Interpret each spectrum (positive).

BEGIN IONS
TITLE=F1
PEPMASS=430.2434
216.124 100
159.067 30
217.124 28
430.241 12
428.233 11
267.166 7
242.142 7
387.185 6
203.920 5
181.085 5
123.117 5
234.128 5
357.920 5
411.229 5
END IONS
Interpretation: [M+H]+ of C21H35NO8, probably COC(=O)CCC(=O)OCCN1C(C)(C)CC(OC(=O)CCC(=O)OC)CC1(C)C. (p = 0.74). Elutes at 128 s.
Peaks:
123.117 = C9H15+
159.067 = C7H11O4+ (piece *CCOC(=O)CCC(=O)OC)
181.085 = C10H13O3+
216.124 = C10H18NO4+
217.124 = C14H17O2+
234.128 = C17H16N+
242.142 = C12H20NO4+
430.241 = precursor
Candidates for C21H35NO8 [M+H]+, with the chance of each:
COC(=O)CCC(=O)OCCN1C(C)(C)CC(OC(=O)CCC(=O)OC)CC1(C)C: 0.74
something else: 0.26

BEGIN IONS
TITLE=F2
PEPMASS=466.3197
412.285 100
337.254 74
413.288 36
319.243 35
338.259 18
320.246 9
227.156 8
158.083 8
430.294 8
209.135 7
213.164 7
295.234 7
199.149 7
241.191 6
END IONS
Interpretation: Tentatively glycocholic acid, CC(CCC(=O)NCC(=O)O)C1CCC2C3C(O)CC4CC(O)CCC4(C)C3CC(O)C12C (C26H43NO6, [M+H]+). Likely class: Steroids and steroid derivatives. (p = 0.56). Elutes at 155 s.
Peaks:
158.083 = C7H12NO3+
199.149 = C15H19+
209.135 = C16H17+
213.164 = C16H21+
319.243 = C24H31+
337.254 = C24H33O+
412.285 = C26H38NO3+ (loss of 3 H2O)
430.294 = C26H40NO4+ (loss of 2 H2O)
Candidates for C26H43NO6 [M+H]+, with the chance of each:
glycocholic acid, CC(CCC(=O)NCC(=O)O)C1CCC2C3C(O)CC4CC(O)CCC4(C)C3CC(O)C12C: 0.56
CC(CCC(=O)NCC(=O)O)C1CCC2C3(O)CCC4CC(O)CCC4(C)C3CC(O)C12C: 0.06
something else: 0.38

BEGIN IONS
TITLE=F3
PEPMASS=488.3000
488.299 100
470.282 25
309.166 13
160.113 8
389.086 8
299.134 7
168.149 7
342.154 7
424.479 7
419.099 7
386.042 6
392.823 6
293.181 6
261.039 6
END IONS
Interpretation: The ion is C26H43NNaO6+. This ion alone may not settle the call. Elutes at 158 s.

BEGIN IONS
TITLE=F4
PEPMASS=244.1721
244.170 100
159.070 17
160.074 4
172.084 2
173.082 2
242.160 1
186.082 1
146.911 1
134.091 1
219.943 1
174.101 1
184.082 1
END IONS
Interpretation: [M+H]+ of C16H21NO, probably HHQ, CCCCCCCc1cc(=O)c2ccccc2[nH]1. Likely class: Quinolines and derivatives. A better scan would help confirm this. (p = 0.86). Elutes at 167 s.
Candidates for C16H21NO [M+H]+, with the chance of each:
HHQ, CCCCCCCc1cc(=O)c2ccccc2[nH]1: 0.86
something else: 0.14

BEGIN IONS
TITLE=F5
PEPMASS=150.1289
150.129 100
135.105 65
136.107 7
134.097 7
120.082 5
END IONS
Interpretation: Tentative composition C10H16N+. (p = 0.90). Elutes at 178 s.
Peaks:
120.082 = C8H10N+ (loss of C2H6)
134.097 = C9H12N+ (loss of CH4)
150.129 = precursor

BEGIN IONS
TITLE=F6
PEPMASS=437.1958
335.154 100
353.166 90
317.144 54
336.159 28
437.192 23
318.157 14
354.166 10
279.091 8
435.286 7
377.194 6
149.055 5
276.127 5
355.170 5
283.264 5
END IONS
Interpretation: Tentative composition C22H25N6O4+. (p = 0.65). Elutes at 192 s.
Peaks:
317.144 = C19H17N4O+
318.157 = C15H20N5O3+
335.154 = C19H19N4O2+
437.192 = precursor

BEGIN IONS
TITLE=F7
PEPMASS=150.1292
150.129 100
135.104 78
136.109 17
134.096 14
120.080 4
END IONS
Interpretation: Tentative composition C10H16N+. (p = 0.90). Elutes at 212 s.
Peaks:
120.080 = C8H10N+ (loss of C2H6)
134.096 = C9H12N+ (loss of CH4)
150.129 = precursor

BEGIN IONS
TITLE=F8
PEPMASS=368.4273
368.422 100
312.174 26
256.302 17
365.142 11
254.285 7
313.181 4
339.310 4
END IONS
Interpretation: Tentative composition C25H54N+. Elutes at 218 s.

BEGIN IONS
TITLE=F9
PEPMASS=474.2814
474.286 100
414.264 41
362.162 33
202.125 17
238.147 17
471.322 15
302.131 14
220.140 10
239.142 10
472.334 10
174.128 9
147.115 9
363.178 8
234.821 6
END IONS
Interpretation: Tentative composition C25H41NNaO6+. A better scan would help confirm this. (p = 0.75). Elutes at 235 s.
Peaks:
202.125 = C13H16NO+
238.147 = C13H20NO3+
362.162 = C17H25NNaO6+
363.178 = C18H28NaO6+
414.264 = C23H37NNaO4+ (loss of C2H4O2)
474.286 = precursor

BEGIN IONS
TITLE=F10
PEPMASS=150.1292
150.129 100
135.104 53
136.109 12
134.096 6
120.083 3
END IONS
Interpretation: Tentative composition C10H16N+. (p = 0.90). Elutes at 238 s.
Peaks:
120.083 = C8H10N+ (loss of C2H6)
134.096 = C9H12N+ (loss of CH4)
150.129 = precursor

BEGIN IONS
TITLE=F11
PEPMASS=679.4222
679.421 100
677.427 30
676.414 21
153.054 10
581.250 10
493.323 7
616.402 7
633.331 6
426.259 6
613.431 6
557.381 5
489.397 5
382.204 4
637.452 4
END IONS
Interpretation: Tentative composition C39H60NaO8+. This ion alone may not settle the call. Elutes at 252 s.

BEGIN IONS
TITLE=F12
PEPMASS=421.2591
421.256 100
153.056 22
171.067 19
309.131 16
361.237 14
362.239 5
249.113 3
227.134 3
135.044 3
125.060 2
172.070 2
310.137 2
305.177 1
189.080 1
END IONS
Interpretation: C22H38NaO6+; most likely C22H38O6 as [M+Na]+. No structure assigned. (p = 0.75). Elutes at 255 s.
Peaks:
135.044 = C8H7O2+
153.056 = C8H9O3+
171.067 = C8H11O4+
249.113 = C12H18NaO4+
305.177 = C16H26NaO4+
309.131 = C14H22NaO6+
361.237 = C20H34NaO4+ (loss of C2H4O2)
421.256 = precursor

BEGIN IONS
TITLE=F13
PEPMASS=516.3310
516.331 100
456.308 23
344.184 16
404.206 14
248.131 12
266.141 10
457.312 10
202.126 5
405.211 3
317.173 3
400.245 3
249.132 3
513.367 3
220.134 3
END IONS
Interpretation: C28H47NNaO6+; most likely C28H47NO6 as [M+Na]+. No structure assigned. (p = 0.90). Elutes at 272 s.
Peaks:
202.126 = C13H16NO+
248.131 = C14H18NO3+
266.141 = C14H20NO4+
344.184 = C18H27NNaO4+
400.245 = C22H35NNaO4+
404.206 = C20H31NNaO6+
456.308 = C26H43NNaO4+ (loss of C2H4O2)
516.331 = precursor

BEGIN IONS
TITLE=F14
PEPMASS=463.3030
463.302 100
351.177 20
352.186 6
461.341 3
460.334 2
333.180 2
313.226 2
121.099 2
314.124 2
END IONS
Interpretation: C25H44NaO6+; most likely C25H44O6 as [M+Na]+. No structure assigned. A better scan would help confirm this. (p = 0.73). Elutes at 273 s.
Peaks:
351.177 = C17H28NaO6+
463.302 = precursor

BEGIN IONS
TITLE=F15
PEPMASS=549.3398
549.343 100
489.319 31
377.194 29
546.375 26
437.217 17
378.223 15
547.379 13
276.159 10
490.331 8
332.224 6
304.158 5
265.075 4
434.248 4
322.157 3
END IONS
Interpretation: Tentative composition C29H50NaO8+. (p = 0.51). Elutes at 274 s.
Peaks:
265.075 = C13H13O6+
377.194 = C19H30NaO6+
437.217 = C21H34NaO8+
489.319 = C27H46NaO6+ (loss of C2H4O2)
549.343 = precursor

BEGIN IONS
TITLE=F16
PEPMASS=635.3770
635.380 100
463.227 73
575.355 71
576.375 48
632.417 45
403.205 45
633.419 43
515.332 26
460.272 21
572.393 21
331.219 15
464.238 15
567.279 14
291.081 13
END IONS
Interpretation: C33H56NaO10+; most likely C33H56O10 as [M+Na]+. No structure assigned. Elutes at 276 s.

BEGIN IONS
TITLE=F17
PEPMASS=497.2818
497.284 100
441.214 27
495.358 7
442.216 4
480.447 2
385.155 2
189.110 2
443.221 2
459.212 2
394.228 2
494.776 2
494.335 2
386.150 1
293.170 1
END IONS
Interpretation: Tentatively bis(2,4-ditert-butylphenyl) hydrogen phosphate, CC(C)(C)c1ccc(OP(=O)(O)Oc2ccc(C(C)(C)C)cc2C(C)(C)C)c(C(C)(C)C)c1 (C28H43O4P, [M+Na]+). Likely class: Organic phosphoric acids and derivatives. This ion alone may not settle the call. (p = 0.54). Elutes at 277 s.
Peaks:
385.155 = C20H27NaO4P+
441.214 = C24H35NaO4P+ (loss of C4H8)
497.284 = precursor

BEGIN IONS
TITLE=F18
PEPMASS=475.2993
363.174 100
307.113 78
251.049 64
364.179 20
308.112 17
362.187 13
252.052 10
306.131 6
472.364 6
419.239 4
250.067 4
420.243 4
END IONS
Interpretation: C28H44O4P+; most likely C28H43O4P as [M+H]+. No structure assigned. Likely class: Organic phosphoric acids and derivatives. (p = 0.89). Elutes at 278 s.
Peaks:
307.113 = C16H20O4P+
363.174 = C20H28O4P+
419.239 = C24H36O4P+ (loss of C4H8)
Candidates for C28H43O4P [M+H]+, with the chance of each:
bis(2,4-ditert-butylphenyl) hydrogen phosphate, CC(C)(C)c1ccc(OP(=O)(O)Oc2ccc(C(C)(C)C)cc2C(C)(C)C)c(C(C)(C)C)c1: 0.30
bis(2,6-ditert-butylphenyl) hydrogen phosphate, CC(C)(C)c1cccc(C(C)(C)C)c1OP(=O)(O)Oc1c(C(C)(C)C)cccc1C(C)(C)C: 0.07
CC(C)(C)CC(C)(C)c1ccc(OP(=O)(O)Oc2ccc(C(C)(C)CC(C)(C)C)cc2)cc1: 0.04
bis(3,5-ditert-butylphenyl) hydrogen phosphate, CC(C)(C)c1cc(OP(=O)(O)Oc2cc(C(C)(C)C)cc(C(C)(C)C)c2)cc(C(C)(C)C)c1: 0.03
something else: 0.56

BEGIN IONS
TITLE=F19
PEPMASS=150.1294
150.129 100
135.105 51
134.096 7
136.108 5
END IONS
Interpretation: Tentative composition C10H16N+. (p = 0.90). Elutes at 288 s.
Peaks:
134.096 = C9H12N+ (loss of CH4)
150.129 = precursor

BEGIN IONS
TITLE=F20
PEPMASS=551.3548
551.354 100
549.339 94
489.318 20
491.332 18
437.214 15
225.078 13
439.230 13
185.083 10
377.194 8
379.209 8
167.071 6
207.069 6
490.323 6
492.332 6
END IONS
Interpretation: Tentative composition C29H50NaO8+. The selected precursor is its M+2 isotope peak. (p = 0.51). Elutes at 299 s.

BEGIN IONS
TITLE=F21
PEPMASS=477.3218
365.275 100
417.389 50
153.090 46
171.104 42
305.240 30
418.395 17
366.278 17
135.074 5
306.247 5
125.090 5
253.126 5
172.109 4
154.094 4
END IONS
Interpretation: Tentative composition C26H46NaO6+. A better scan would help confirm this. Elutes at 310 s.

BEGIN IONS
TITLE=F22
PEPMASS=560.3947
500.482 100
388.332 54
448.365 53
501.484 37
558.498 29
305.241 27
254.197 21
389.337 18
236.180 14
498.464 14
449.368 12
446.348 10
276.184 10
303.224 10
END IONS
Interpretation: Tentative composition C31H55NNaO6+. A better scan would help confirm this. Elutes at 311 s.

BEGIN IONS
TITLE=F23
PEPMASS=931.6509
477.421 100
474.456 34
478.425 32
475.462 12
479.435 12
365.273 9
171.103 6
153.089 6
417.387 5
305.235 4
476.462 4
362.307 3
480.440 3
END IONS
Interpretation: C52H92NaO12+; most likely C26H46O6 as [2M+Na]+. No structure assigned. This ion alone may not settle the call. (p = 0.77). Elutes at 313 s.
Peaks:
153.089 = C7H14NaO2+
171.103 = C9H15O3+
305.235 = C16H33O5+
365.273 = C22H37O4+
477.421 = C27H57O6+

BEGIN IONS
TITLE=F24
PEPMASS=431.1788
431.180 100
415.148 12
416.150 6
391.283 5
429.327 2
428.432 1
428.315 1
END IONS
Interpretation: Tentative composition C26H27N2O2S+. A better scan would help confirm this. Elutes at 323 s.

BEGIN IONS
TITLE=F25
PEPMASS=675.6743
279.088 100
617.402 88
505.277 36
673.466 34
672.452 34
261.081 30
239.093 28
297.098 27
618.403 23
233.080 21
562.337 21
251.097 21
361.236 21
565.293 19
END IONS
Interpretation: Tentative composition C44H87N2O2+. This ion alone may not settle the call. Much of the strong signal is not assigned to this ion. Elutes at 324 s.

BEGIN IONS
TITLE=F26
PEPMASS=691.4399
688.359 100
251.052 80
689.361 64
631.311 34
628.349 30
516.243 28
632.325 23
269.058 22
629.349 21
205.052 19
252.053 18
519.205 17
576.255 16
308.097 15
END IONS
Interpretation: Tentative composition C37H64NaO10+. A better scan would help confirm this. Much of the strong signal is not assigned to this ion. Elutes at 333 s.

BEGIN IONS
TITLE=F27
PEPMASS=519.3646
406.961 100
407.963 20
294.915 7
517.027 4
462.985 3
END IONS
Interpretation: Tentative composition C29H52NaO6+. A better scan would help confirm this. Elutes at 340 s.

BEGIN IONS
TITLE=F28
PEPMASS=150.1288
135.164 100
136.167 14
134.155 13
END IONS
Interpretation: Tentative composition C10H16N+. A better scan would help confirm this. Elutes at 349 s.

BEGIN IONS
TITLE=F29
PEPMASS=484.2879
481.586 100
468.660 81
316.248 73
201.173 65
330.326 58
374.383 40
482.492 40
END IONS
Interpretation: Tentative composition C25H42NO8+. Elutes at 350 s.

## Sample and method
Mass spectrometer: micrOTOF-Q II
Run type: blank
Data set: Tomato Plant 3D Swabs with controls
